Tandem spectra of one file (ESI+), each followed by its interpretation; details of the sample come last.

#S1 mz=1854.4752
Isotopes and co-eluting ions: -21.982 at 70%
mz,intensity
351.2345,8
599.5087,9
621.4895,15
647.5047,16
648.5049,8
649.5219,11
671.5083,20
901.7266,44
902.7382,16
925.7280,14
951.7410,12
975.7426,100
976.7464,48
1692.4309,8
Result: Tentative composition C122H197O12+. Another ion of the same compound would help confirm this. Much of the strong signal is not assigned to this ion. Retention 1193 s. Energy setting: 27.5.

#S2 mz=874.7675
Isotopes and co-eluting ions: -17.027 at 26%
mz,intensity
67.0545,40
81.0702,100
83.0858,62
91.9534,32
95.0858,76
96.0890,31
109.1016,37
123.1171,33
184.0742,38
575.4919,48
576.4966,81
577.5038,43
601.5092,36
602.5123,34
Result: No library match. No confident formula. Fragments with one fitting formula: 123.1171 C9H15+, 109.1016 C8H13+, 95.0858 C7H11+, 83.0858 C6H11+, 81.0702 C6H9+, 67.0545 C5H7+. Retention 1193 s. Energy setting: 27.5.

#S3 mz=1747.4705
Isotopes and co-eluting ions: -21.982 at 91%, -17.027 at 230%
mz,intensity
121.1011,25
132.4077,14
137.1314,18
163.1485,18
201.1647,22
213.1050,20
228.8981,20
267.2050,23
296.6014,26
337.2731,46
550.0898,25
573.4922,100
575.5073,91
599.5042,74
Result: The ion is C112H196NO12+. Another ion of the same compound would help confirm this. Much of the strong signal is not assigned to this ion. Retention 1191 s. Energy setting: 27.5.

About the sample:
Sample origin: Mus musculus
Instrument: Thermo Q Exactive Orbitrap
This injection: material: blood plasma; treatment: vehicle; medium: control diet; chromatography: Reversed phase; Thermo Acclaim C30 (150 x 2.1mm,3um); sample source: Plasma
Data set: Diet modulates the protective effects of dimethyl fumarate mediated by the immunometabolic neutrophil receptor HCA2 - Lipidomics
